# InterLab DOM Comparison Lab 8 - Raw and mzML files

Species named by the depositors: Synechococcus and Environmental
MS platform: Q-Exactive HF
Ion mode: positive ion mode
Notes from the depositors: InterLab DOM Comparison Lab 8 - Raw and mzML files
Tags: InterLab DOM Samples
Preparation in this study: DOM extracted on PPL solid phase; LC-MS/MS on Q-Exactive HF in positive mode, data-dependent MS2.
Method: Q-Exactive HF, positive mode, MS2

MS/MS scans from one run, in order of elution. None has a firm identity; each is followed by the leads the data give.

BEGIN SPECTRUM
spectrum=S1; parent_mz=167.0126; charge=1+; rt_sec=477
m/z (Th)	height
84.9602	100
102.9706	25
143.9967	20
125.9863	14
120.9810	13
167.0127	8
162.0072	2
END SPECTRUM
Likely inorganic or metal-containing ion. (p = 0.80)

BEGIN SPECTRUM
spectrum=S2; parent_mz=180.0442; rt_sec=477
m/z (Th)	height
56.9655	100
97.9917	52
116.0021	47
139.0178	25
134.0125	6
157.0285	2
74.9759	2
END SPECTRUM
Probably not a sample metabolite as such: calcium adduct ion, CaC6H10N3O+. (p = 0.94)

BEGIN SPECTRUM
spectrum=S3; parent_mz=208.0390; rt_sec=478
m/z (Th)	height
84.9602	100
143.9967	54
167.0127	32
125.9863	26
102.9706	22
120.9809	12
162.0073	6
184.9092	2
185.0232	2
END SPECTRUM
Probably not a sample metabolite as such: calcium adduct ion, CaC7H10N3O2+. (p = 0.60)

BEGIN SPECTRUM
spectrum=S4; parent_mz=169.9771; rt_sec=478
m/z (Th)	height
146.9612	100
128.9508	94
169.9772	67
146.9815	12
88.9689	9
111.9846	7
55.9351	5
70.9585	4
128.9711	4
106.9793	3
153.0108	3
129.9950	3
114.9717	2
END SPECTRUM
Likely inorganic or metal-containing ion. (p = 0.80)

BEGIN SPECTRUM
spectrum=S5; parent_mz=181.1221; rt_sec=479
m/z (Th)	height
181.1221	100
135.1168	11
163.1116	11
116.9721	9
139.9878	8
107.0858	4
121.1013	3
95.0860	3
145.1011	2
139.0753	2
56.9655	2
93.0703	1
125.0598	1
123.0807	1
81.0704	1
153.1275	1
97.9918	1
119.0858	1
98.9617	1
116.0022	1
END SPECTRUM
[M+H]+ of C11H16O2; probably Dihydroactinidiolide, CC1(C)CCCC2(C)OC(=O)C=C12 or a near isomer. (p = 0.76).
Annotated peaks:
  81.0704 C6H9+
  93.0703 C7H9+
  95.0860 C7H11+
  107.0858 C8H11+
  119.0858 C9H11+
  121.1013 C9H13+
  123.0807 C8H11O+
  125.0598 C7H9O2+
  135.1168 C10H15+
  139.0753 C8H11O2+
  145.1011 C11H13+
  153.1275 C10H17O+
  163.1116 C11H15O+
  181.1221 precursor
Candidates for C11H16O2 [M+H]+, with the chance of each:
  Dihydroactinidiolide, CC1(C)CCCC2(C)OC(=O)C=C12: 0.43
  none of these: 0.57

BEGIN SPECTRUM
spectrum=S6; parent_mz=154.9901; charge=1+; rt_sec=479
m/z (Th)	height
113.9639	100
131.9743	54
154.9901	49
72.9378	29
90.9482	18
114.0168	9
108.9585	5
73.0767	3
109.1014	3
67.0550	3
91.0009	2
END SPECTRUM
Likely inorganic or metal-containing ion. (p = 0.80)

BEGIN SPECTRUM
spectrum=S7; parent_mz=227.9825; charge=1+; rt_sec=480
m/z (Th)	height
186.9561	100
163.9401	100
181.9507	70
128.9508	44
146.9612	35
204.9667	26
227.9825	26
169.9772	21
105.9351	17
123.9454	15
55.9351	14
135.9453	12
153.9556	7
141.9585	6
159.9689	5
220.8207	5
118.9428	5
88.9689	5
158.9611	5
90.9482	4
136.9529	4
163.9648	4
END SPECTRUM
Likely inorganic or metal-containing ion. (p = 0.80)

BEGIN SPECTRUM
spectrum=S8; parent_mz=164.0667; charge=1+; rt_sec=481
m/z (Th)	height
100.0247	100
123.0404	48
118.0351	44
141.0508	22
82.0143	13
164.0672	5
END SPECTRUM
Probably not a sample metabolite as such: magnesium adduct ion, MgC6H10N3O+. (p = 0.56)

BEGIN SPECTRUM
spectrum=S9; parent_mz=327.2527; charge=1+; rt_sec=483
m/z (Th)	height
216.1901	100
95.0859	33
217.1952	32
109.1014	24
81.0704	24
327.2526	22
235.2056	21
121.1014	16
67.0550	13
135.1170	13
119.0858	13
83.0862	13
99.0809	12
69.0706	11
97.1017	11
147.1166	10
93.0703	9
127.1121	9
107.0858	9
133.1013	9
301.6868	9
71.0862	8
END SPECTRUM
The ion is C19H35O4+. (p = 1.00).
Annotated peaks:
  67.0550 C5H7+
  69.0706 C5H9+
  71.0862 C5H11+
  81.0704 C6H9+
  83.0862 C6H11+
  93.0703 C7H9+
  95.0859 C7H11+
  97.1017 C7H13+
  99.0809 C6H11O+
  107.0858 C8H11+
  109.1014 C8H13+
  119.0858 C9H11+
  121.1014 C9H13+
  127.1121 C8H15O+
  133.1013 C10H13+
  135.1170 C10H15+
  147.1166 C11H15+
  235.2056 C16H27O+
  327.2526 precursor

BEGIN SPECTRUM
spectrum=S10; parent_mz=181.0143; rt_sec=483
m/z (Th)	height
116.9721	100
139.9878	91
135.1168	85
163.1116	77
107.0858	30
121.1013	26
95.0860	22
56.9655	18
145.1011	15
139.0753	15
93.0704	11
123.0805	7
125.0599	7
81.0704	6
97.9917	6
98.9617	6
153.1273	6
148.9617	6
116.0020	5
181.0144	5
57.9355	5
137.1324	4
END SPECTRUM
Likely inorganic or metal-containing ion. This scan alone may not settle the call. (p = 0.78)

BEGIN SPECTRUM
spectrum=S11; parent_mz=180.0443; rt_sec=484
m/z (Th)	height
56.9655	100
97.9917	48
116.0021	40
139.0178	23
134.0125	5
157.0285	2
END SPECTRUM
Probably not a sample metabolite as such: calcium adduct ion, CaC6H10N3O+. (p = 0.94)

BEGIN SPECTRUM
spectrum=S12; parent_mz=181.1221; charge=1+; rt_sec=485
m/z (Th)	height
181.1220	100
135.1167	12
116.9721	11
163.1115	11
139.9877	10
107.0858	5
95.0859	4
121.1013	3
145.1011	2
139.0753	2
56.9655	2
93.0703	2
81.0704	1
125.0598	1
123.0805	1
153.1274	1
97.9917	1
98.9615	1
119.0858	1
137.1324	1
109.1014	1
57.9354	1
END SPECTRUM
[M+H]+ of C11H16O2; best candidate, uncertain: Dihydroactinidiolide, CC1(C)CCCC2(C)OC(=O)C=C12. (p = 0.56).
Annotated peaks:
  81.0704 C6H9+
  93.0703 C7H9+
  95.0859 C7H11+
  107.0858 C8H11+
  109.1014 C8H13+
  119.0858 C9H11+
  121.1013 C9H13+
  123.0805 C8H11O+
  125.0598 C7H9O2+
  135.1167 C10H15+
  137.1324 C10H17+
  139.0753 C8H11O2+
  145.1011 C11H13+
  153.1274 C10H17O+
  163.1115 C11H15O+
  181.1220 precursor
Candidates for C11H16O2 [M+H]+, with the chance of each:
  Dihydroactinidiolide, CC1(C)CCCC2(C)OC(=O)C=C12: 0.56
  none of these: 0.44

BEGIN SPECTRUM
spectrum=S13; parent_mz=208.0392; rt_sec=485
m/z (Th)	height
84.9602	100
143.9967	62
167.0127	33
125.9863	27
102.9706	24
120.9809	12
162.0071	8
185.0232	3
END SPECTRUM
Probably not a sample metabolite as such: calcium adduct ion, CaC7H10N3O2+. (p = 0.60)

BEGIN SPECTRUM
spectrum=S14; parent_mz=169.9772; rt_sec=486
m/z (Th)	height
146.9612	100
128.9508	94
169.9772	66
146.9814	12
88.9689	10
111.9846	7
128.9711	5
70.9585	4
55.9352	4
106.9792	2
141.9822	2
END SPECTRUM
Likely inorganic or metal-containing ion. (p = 0.80)

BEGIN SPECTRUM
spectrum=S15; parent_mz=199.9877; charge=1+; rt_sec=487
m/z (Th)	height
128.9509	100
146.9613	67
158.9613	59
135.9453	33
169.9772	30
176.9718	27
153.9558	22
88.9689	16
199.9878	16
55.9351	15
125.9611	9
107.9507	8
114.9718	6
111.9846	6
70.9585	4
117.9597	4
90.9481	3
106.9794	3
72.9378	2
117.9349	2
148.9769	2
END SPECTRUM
Likely inorganic or metal-containing ion. (p = 0.80)
